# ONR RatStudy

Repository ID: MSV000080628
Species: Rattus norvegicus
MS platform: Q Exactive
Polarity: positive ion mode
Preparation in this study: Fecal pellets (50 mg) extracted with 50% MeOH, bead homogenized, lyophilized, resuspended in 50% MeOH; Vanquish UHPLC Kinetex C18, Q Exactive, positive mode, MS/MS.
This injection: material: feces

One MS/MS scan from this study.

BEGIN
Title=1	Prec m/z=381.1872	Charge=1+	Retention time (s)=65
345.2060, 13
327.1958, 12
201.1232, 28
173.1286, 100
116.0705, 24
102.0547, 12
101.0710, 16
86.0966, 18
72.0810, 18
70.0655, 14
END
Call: Likely formula C15H28N2O9 ([M+H]+, ion C15H29N2O9+). Class: Carboxylic acids and derivatives. This scan alone may not settle the call.
Peak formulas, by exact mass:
- 70.0655: C4H8N+
- 72.0810: C4H10N+
- 86.0966: C5H12N+
- 101.0710: C4H9N2O+
- 102.0547: C4H8NO2+
- 116.0705: C5H10NO2+
- 173.1286: C8H17N2O2+
- 201.1232: C9H17N2O3+
